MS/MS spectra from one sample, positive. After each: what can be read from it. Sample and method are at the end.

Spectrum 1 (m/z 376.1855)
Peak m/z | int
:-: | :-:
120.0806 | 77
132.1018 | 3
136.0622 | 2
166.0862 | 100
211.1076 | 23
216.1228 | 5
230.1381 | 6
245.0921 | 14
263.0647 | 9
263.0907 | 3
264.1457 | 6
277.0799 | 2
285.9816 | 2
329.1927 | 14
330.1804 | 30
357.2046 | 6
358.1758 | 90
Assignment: Likely formula C19H25N3O5 ([M+H]+, ion C19H26N3O5+). Class: Carboxylic acids and derivatives. (p = 0.79). Elutes at 2.5 min.
Peak assignments: 120.0806: C8H10N+; 166.0862: C9H12NO2+; 211.1076: C10H15N2O3+; 216.1228: C10H18NO4+; 230.1381: C11H20NO4+; 245.0921: C13H13N2O3+; 330.1804: C18H24N3O3+ (CH2O2 lost); 358.1758: C19H24N3O4+ (H2O lost)

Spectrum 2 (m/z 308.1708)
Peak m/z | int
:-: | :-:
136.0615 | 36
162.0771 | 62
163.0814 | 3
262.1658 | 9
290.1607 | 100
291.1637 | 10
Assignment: Losses from the precursor: H2O to 290.1607. Tentative formulas, best first: C14H22N5O3+ (score 0.68, explains 82%). If right, neutral C14H21N5O3, [M+H]+. If C14H22N5O3+: main product ions: 290.1607 C14H20N5O2+, 262.1658 C13H20N5O+, 162.0771 C7H8N5+, 136.0615 C5H6N5+. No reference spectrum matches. Elutes at 2.5 min.

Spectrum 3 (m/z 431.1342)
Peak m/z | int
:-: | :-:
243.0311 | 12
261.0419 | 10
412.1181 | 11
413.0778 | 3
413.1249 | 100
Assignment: Losses from the precursor: H2O to 413.1249. Tentative formulas, best first: C20H20FN4O6+ (score 0.16, explains 92%); C22H24ClN2O5+ (score 0.14, explains 87%). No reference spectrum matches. Elutes at 2.4 min.

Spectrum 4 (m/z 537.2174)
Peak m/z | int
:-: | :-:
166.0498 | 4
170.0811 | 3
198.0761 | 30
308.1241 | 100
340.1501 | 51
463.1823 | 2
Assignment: Tentative formulas, best first: C22H38N2O11P+ (score 0.08, explains 100%). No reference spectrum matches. Elutes at 2.5 min.

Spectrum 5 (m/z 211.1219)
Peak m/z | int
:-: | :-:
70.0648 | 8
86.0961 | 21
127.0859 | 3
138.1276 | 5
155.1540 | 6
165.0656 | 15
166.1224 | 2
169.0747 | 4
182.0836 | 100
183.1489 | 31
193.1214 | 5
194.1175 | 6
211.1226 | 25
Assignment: Tentative composition C14H15N2+. The call may need more than this one scan. (p = 0.84). Elutes at 2.3 min.
Candidates for C14H14N2 [M+H]+, with the chance of each: 3-Amino-9-ethylcarbazole, CCn1c2ccccc2c2cc(N)ccc21 46%; 1-propyl-9H-pyrido[3,4-b]indole, CCCc1nccc2c1[nH]c1ccccc12 20%; not listed 34%
Peak assignments: 70.0648: C4H8N+; 182.0836: C12H10N2+•; 211.1226: precursor

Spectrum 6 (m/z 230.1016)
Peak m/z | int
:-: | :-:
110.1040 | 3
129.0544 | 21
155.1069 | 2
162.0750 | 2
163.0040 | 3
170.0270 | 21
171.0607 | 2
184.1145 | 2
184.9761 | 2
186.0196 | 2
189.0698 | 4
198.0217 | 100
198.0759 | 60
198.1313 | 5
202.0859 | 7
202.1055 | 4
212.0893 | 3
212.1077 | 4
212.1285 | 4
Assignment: Losses from the precursor: CH4O to 198.0759. Small ions: 129.0544 C6H9O3+. No formula scored well. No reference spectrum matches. Elutes at 2.5 min.

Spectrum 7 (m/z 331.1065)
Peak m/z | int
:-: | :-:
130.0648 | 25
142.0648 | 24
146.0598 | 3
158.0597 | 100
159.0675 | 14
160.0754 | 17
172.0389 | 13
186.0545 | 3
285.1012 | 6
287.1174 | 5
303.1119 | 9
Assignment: Likely formula C20H14N2O3 ([M+H]+, ion C20H15N2O3+). (p = 0.88). Elutes at 2.4 min.
Peak assignments: 130.0648: C9H8N+; 142.0648: C10H8N+; 158.0597: C10H8NO+; 159.0675: C10H9NO+•; 160.0754: C10H10NO+; 172.0389: C10H6NO2+; 285.1012: C19H13N2O+ (CH2O2 lost); 287.1174: C19H15N2O+ (CO2 lost); 303.1119: C19H15N2O2+ (CO lost)

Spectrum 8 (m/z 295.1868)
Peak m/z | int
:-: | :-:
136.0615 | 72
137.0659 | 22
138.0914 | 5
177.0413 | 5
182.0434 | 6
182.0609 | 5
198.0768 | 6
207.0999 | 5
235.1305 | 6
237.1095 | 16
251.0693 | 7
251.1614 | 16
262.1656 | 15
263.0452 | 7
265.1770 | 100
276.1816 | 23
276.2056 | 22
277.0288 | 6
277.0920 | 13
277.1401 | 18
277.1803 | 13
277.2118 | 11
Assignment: Losses from the precursor: CH2O to 265.1770. Small ions: 136.0615 C5H6N5+. No formula scored well. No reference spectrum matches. Elutes at 2.4 min.

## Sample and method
Sample origin: Aspergillus sp. 3G and Phellinus noxius
Instrument: LTQ Orbitrap Elite
Preparation in this study: Coculture extract analysed by LC-MS/MS on an LTQ Orbitrap Elite in positive mode.
Treatment: co-culture with Phellinus noxius
Strain: 3G
Method: positive mode, LTQ Orbitrap Elite
Project: Aspergillus 3G cocultured with Phellinus noxius
